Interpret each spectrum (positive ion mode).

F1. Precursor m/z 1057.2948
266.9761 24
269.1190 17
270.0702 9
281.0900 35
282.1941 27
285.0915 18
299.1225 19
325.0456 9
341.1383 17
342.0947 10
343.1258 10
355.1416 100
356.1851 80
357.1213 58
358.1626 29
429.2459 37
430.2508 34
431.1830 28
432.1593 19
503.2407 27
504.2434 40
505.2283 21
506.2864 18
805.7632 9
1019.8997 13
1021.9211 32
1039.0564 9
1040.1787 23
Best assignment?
Likely siloxane background ion. A better scan would help confirm this. Confidence 0.93. Retention time: 4094 s.

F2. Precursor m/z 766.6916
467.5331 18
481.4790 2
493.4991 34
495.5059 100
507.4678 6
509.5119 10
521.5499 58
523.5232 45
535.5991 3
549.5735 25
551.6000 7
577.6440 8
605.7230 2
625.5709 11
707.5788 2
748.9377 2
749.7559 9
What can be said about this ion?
The ion is C47H92NO6+. A better scan would help confirm this. Some main peaks are unassigned, so the spectrum may be mixed. Retention time: 4123 s.

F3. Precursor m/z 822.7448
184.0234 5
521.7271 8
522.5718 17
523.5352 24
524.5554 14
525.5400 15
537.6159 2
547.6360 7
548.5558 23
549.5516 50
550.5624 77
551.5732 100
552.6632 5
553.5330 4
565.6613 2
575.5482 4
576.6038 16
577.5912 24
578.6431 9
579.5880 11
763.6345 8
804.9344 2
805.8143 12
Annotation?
Best ion formula, uncertain: C51H98NO6+. The selected precursor is its M+2 isotope peak. Retention time: 4187 s.

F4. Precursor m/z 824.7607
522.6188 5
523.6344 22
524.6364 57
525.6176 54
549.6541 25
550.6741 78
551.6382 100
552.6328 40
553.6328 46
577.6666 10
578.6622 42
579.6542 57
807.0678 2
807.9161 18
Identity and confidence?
Best ion formula, uncertain: C51H100NO6+. The selected precursor is its M+2 isotope peak. Retention time: 4225 s.

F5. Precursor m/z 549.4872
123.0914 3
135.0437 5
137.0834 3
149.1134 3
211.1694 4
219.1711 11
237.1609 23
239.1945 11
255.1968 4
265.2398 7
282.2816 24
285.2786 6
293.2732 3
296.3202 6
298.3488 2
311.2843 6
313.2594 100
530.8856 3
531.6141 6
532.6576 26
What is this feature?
The ion is C35H65O4+. A better scan would help confirm this. Some main peaks are unassigned, so the spectrum may be mixed. Retention time: 4235 s.

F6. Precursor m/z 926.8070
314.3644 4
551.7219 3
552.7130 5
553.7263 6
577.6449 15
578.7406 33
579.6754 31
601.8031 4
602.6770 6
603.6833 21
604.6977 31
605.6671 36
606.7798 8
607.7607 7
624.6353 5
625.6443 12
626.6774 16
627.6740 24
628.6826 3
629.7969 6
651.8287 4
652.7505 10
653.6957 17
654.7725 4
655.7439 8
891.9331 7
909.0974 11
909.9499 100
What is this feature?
Best ion formula, uncertain: C59H106NO6+. The selected precursor is its M+2 isotope peak. Retention time: 4236 s.

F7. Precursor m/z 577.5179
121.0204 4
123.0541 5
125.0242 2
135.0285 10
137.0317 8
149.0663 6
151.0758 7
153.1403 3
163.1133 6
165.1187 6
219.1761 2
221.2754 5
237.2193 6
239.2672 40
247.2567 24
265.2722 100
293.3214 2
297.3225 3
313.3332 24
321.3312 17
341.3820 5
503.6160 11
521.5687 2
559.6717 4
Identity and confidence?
The ion is C37H69O4+. A better scan would help confirm this. Some main peaks are unassigned, so the spectrum may be mixed. Retention time: 4274 s.

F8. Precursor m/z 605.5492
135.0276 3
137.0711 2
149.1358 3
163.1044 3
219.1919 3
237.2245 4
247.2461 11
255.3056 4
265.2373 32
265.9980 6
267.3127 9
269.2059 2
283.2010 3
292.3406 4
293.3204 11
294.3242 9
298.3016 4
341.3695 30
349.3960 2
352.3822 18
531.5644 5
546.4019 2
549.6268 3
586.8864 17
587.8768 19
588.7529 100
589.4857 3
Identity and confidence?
Best ion formula, uncertain: C39H73O4+. Some main peaks are unassigned, so the spectrum may be mixed. Retention time: 4326 s.

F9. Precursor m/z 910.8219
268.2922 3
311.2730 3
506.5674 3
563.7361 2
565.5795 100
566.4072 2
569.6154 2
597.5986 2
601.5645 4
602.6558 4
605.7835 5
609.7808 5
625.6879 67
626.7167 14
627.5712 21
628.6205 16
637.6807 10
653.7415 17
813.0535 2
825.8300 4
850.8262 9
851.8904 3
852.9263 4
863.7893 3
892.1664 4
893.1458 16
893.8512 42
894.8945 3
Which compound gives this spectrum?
Best ion formula, uncertain: C59H108NO5+. Retention time: 4334 s.

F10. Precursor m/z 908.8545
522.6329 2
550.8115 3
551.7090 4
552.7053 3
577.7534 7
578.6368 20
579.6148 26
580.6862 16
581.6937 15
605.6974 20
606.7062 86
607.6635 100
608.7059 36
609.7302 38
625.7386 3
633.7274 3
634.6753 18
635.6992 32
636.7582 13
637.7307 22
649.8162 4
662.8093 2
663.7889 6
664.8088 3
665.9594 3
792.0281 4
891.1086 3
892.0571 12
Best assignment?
Best ion formula, uncertain: C57H112NO6+. The selected precursor is its M+2 isotope peak. Retention time: 4363 s.

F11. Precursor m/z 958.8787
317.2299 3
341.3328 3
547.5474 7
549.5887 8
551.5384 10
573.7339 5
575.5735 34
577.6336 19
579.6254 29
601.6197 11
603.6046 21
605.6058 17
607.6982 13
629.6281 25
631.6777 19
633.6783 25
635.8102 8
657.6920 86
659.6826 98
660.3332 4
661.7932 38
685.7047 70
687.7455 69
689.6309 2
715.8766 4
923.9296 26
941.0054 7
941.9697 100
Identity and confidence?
Best ion formula, uncertain: C61H116NO6+. Retention time: 4365 s.

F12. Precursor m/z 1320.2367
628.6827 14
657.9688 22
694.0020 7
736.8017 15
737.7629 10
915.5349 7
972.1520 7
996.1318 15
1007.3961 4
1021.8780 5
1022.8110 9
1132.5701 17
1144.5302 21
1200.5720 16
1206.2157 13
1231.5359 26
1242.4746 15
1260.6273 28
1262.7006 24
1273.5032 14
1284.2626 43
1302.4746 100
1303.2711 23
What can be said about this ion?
Precursor loses HCl to 1284.2626, C12H20O10 to 996.1318. Formula: undetermined. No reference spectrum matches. Retention time: 4385 s.

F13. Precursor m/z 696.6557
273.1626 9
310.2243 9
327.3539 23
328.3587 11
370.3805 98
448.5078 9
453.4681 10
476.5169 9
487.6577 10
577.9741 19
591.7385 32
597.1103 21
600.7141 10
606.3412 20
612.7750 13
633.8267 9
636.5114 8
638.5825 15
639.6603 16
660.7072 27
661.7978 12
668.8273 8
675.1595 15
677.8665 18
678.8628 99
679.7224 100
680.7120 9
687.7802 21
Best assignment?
Likely inorganic or metal-containing ion. Confidence 0.65. Retention time: 4407 s.

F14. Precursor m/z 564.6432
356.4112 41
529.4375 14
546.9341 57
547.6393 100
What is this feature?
Best ion formula, uncertain: C39H82N+. Retention time: 4411 s.

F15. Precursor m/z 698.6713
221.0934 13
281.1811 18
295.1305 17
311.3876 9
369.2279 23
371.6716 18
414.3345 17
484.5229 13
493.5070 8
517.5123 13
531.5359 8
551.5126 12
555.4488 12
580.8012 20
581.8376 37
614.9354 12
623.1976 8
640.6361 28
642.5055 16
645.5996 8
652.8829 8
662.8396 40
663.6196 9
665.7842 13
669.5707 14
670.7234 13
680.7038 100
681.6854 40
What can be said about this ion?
Likely inorganic or metal-containing ion. Confidence 0.65. Retention time: 4445 s.

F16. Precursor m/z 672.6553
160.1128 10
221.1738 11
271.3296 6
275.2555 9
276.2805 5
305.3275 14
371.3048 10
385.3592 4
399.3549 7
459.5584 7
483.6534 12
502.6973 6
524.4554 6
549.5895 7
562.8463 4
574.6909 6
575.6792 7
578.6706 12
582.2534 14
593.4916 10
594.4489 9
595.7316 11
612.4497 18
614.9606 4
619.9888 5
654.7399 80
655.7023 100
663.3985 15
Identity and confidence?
Best ion formula, uncertain: C45H84NO2+. The selected precursor is its M+2 isotope peak. Retention time: 4456 s.

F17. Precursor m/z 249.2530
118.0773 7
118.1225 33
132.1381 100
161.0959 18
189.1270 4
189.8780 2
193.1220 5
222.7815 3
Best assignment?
By mass alone: 132.1381 C7H18NO+, 118.1225 C6H16NO+. Formula: undetermined. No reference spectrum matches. Retention time: 4498 s.

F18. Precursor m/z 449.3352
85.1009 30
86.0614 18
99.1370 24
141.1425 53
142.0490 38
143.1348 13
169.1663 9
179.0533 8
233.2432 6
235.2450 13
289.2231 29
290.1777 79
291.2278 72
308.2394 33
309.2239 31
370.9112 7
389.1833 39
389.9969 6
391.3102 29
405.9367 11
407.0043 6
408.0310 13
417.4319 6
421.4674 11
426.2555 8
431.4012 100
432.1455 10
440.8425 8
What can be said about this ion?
By mass alone: 142.0490 C6H8NO3+, 85.1009 C6H13+. Formula: undetermined. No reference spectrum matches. Retention time: 4729 s.

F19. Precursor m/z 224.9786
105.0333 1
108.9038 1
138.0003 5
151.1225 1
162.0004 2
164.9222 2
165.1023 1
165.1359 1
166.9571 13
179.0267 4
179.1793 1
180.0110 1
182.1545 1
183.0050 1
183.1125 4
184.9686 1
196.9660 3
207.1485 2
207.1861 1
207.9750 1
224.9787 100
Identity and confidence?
Formula: undetermined. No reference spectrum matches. Retention time: 5164 s.

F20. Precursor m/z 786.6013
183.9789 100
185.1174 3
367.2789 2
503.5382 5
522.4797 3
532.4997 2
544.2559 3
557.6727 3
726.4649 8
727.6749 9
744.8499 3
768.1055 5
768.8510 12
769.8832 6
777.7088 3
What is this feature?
Best ion formula, uncertain: C44H85NO8P+. A better scan would help confirm this. Confidence 0.77. Retention time: 5401 s.

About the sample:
Source: Homo sapiens
Acquired on: LTQ Orbitrap Velos
Preparation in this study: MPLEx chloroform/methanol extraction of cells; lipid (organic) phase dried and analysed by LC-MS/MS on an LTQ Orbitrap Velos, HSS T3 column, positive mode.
This injection: time: 48 h; method: lipidomics LC-MS/MS, positive mode, HSS T3, LTQ Orbitrap Velos; treatment: icMERS-CoV infection; material: primary lung fibroblasts
Dataset: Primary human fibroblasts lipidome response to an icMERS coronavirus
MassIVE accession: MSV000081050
